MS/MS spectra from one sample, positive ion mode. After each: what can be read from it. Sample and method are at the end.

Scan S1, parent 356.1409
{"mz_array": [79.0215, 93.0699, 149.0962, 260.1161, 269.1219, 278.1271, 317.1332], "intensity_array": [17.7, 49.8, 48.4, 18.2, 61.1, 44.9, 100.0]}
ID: Small ions: 149.0962 C10H13O+, 93.0699 C7H9+. No formula scored well. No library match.

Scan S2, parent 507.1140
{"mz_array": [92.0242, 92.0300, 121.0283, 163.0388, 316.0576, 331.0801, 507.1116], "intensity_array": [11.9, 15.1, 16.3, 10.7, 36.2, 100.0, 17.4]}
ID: Best ion formula, uncertain: C23H23O13+.

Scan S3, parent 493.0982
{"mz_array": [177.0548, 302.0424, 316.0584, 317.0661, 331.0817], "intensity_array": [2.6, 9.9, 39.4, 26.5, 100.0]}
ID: Ion C22H21O13+, likely [M+H]+ of C22H20O13; structure open. Class: Flavonoids. Confidence 0.82.
Assigned peaks: 331.0817 = C17H15O7+ | 317.0661 = C16H13O7+ | 316.0584 = C16H12O7+•
Structure candidates, most likely first: COc1c(-c2ccc(O)c(O)c2)oc2cc(OC3OC(C(=O)O)C(O)C(O)C3O)cc(O)c2c1=O as [M+H]+, p=6% | COc1cc(-c2[o+]c3cc(O)cc(O)c3cc2OC2OC(C(=O)O)C(O)C(O)C2O)cc(O)c1O as [M]+, p=5% | none of these, p=89%

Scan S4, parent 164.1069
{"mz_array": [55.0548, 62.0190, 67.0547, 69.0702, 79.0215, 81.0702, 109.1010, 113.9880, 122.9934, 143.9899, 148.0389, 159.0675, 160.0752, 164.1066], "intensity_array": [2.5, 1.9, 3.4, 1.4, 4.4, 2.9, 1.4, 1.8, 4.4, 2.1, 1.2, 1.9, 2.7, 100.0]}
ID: Best ion formula, uncertain: C10H14NO+.

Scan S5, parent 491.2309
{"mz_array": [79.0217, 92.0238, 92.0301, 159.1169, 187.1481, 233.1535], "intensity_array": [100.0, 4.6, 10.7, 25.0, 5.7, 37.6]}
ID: Best ion formula, uncertain: C22H36NO11+. What was isolated is the M+1 isotope of that ion.

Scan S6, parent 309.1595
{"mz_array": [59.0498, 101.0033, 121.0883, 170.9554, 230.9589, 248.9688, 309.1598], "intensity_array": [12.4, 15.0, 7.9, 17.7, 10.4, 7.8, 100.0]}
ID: Best ion formula, uncertain: C19H21N2O2+.

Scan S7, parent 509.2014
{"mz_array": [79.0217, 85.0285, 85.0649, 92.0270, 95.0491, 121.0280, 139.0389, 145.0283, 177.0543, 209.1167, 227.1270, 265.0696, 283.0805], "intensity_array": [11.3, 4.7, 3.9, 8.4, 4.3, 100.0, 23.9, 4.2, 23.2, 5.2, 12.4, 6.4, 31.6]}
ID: Ion C25H33O11+, likely [M+H]+ of C25H32O11; structure open. Class: Fatty Acyls. Confidence 0.85.
Assigned peaks: 283.0805 = C13H15O7+ | 227.1270 = C12H19O4+ | 209.1167 = C12H17O3+ | 177.0543 = C10H9O3+ | 145.0283 = C9H5O2+ | 139.0389 = C7H7O3+ | 121.0280 = C7H5O2+ | 95.0491 = C6H7O+ | 85.0285 = C4H5O2+
Structure candidates for C25H32O11 [M+H]+, most likely first: O=C(O)CC1CCC(=O)C1CC=CCCOC1OC(COC(=O)c2ccc(O)cc2)C(O)C(O)C1O (in silico), p=17% | none of these, p=83%

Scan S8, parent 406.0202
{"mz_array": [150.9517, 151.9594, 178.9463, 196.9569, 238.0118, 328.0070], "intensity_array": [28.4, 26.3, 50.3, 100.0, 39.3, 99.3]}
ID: Reads as inorganic or metal-containing ion. Confidence 0.65.

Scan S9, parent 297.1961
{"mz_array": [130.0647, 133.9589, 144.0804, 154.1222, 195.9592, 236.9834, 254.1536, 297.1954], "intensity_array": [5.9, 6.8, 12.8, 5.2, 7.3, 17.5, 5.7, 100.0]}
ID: Ion C19H25N2O+, likely [M+H]+ of C19H24N2O; structure open.

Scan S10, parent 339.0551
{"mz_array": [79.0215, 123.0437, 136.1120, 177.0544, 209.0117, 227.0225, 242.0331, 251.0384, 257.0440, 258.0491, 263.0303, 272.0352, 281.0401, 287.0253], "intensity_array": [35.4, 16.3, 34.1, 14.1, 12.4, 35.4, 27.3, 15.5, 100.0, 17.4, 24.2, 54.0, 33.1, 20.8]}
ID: Small ions: 136.1120 C9H14N+, 123.0437 C7H7O2+. No formula scored well. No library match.

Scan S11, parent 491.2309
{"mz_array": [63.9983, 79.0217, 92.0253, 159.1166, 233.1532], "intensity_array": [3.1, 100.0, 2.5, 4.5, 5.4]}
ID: Best ion formula, uncertain: C22H36NO11+. What was isolated is the M+1 isotope of that ion.

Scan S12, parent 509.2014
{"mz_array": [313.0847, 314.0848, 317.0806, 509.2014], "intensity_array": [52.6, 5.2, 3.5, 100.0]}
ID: Composition C25H33O11+; not identified further. A better scan would help confirm this.

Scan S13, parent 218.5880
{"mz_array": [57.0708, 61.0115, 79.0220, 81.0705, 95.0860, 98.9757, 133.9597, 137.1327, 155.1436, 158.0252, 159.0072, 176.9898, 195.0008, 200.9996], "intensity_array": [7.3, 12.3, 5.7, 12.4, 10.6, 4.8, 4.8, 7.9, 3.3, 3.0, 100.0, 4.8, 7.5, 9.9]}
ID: No formula scored well. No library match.

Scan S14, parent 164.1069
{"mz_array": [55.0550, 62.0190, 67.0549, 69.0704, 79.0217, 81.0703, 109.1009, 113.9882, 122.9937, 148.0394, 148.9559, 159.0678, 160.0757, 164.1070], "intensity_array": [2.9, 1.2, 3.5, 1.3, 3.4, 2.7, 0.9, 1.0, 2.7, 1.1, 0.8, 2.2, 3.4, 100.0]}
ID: Best ion formula, uncertain: C10H14NO+.

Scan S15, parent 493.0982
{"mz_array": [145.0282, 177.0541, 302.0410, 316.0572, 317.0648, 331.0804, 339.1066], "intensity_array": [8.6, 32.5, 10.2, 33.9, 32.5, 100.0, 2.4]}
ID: Ion C22H21O13+, likely [M+H]+ of C22H20O13; structure open. Class: Flavonoids. Confidence 0.82.
Assigned peaks: 331.0804 = C17H15O7+ | 317.0648 = C16H13O7+ | 316.0572 = C16H12O7+• | 177.0541 = C10H9O3+ | 145.0282 = C9H5O2+
Structure candidates, most likely first: COc1c(-c2ccc(O)c(O)c2)oc2cc(OC3OC(C(=O)O)C(O)C(O)C3O)cc(O)c2c1=O as [M+H]+, p=6% | COc1cc(-c2[o+]c3cc(O)cc(O)c3cc2OC2OC(C(=O)O)C(O)C(O)C2O)cc(O)c1O as [M]+, p=5% | none of these, p=89%

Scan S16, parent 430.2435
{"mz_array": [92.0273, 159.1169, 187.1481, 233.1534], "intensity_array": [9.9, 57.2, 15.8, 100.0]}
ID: [M+NH4]+ of C21H32O8; a weak lead is sonchuside A, CC1=CCC(OC2OC(CO)C(O)C(O)C2O)C(C)=CC2OC(=O)C(C)C2CC1 or something close to it. Class: Prenol lipids. Confidence 0.60.
Assigned peaks: 233.1534 = C15H21O2+ | 187.1481 = C14H19+ | 159.1169 = C12H15+
Structure candidates for C21H32O8 [M+NH4]+, most likely first: sonchuside A, CC1=CCC(OC2OC(CO)C(O)C(O)C2O)C(C)=CC2OC(=O)C(C)C2CC1, p=13% | none of these, p=87%

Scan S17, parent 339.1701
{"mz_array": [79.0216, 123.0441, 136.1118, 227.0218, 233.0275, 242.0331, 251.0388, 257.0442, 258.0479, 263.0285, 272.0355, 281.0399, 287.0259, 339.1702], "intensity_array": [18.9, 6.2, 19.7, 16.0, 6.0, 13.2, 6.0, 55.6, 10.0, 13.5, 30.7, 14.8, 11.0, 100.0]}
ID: Small ions: 136.1118 C9H14N+, 123.0441 C7H7O2+. No formula scored well. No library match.

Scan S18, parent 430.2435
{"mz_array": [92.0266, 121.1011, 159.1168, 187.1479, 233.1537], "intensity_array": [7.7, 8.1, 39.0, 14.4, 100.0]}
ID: [M+NH4]+ of C21H32O8; a weak lead is sonchuside A, CC1=CCC(OC2OC(CO)C(O)C(O)C2O)C(C)=CC2OC(=O)C(C)C2CC1 or something close to it. Class: Prenol lipids. Confidence 0.60.
Assigned peaks: 233.1537 = C15H21O2+ | 187.1479 = C14H19+ | 159.1168 = C12H15+ | 121.1011 = C9H13+
Structure candidates for C21H32O8 [M+NH4]+, most likely first: sonchuside A, CC1=CCC(OC2OC(CO)C(O)C(O)C2O)C(C)=CC2OC(=O)C(C)C2CC1, p=13% | none of these, p=87%

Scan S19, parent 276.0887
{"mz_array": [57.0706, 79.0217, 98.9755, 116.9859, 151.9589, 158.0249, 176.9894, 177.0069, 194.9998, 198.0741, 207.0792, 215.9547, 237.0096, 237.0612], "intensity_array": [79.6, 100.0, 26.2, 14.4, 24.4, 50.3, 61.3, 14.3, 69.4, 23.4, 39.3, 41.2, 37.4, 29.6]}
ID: No formula scored well. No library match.

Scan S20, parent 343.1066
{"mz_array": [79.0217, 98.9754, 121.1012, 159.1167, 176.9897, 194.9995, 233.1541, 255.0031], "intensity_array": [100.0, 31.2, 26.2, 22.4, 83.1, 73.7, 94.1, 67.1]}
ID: Small ions: 159.1167 C12H15+, 121.1012 C9H13+. No formula scored well. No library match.

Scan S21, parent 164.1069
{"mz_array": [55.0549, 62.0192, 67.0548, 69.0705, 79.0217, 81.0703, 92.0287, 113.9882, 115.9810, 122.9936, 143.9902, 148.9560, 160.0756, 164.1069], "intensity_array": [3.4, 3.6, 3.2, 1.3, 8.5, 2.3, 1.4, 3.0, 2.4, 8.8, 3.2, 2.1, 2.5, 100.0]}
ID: Best ion formula, uncertain: C10H14NO+.

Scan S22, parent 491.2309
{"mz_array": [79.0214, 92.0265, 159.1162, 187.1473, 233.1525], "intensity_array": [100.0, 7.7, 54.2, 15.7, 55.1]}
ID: Best ion formula, uncertain: C22H36NO11+. What was isolated is the M+1 isotope of that ion.

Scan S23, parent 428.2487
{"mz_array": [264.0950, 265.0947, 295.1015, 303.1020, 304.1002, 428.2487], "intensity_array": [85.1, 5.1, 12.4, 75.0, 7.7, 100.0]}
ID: Composition C18H38NO10+; not identified further. A better scan would help confirm this.

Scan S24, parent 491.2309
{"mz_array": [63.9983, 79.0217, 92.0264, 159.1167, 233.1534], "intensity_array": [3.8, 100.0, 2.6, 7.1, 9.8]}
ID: Best ion formula, uncertain: C22H36NO11+. What was isolated is the M+1 isotope of that ion.

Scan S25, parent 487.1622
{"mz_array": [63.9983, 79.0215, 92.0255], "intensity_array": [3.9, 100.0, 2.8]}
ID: Ranked ion formulas (unconfirmed): C22H31O10S+ (73% of fragment height). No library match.

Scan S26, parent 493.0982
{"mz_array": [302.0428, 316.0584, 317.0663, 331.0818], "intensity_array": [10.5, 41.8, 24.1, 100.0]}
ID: Ion C22H21O13+, likely [M+H]+ of C22H20O13; structure open. Class: Flavonoids. Confidence 0.82.
Assigned peaks: 331.0818 = C17H15O7+ | 317.0663 = C16H13O7+ | 316.0584 = C16H12O7+• | 302.0428 = C15H10O7+•
Structure candidates, most likely first: COc1c(-c2ccc(O)c(O)c2)oc2cc(OC3OC(C(=O)O)C(O)C(O)C3O)cc(O)c2c1=O as [M+H]+, p=6% | COc1cc(-c2[o+]c3cc(O)cc(O)c3cc2OC2OC(C(=O)O)C(O)C(O)C2O)cc(O)c1O as [M]+, p=5% | none of these, p=89%

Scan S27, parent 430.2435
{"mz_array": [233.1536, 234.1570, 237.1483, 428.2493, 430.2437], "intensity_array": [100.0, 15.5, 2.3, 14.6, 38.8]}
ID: [M+NH4]+ of C21H32O8; a weak lead is sonchuside A, CC1=CCC(OC2OC(CO)C(O)C(O)C2O)C(C)=CC2OC(=O)C(C)C2CC1 or something close to it. Class: Prenol lipids. A better scan would help confirm this. Confidence 0.56.
Assigned peaks: 430.2437 = C21H36NO8+ precursor | 233.1536 = C15H21O2+
Structure candidates for C21H32O8 [M+NH4]+, most likely first: sonchuside A, CC1=CCC(OC2OC(CO)C(O)C(O)C2O)C(C)=CC2OC(=O)C(C)C2CC1, p=12% | none of these, p=88%

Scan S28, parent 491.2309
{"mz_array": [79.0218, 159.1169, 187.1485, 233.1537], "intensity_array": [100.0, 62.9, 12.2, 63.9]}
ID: Ion C22H36NO11+, likely [M+NH4]+ of C22H32O11; structure open. What was isolated is the M+1 isotope of that ion. Confidence 0.74.

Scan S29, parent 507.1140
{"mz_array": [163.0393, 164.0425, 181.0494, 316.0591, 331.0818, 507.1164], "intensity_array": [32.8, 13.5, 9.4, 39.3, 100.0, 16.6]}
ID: Best ion formula, uncertain: C23H23O13+. Class: Flavonoids. Confidence 0.54.
Assigned peaks: 507.1164 = C23H23O13+ precursor | 331.0818 = C17H15O7+ | 181.0494 = C9H9O4+ | 163.0393 = C9H7O3+
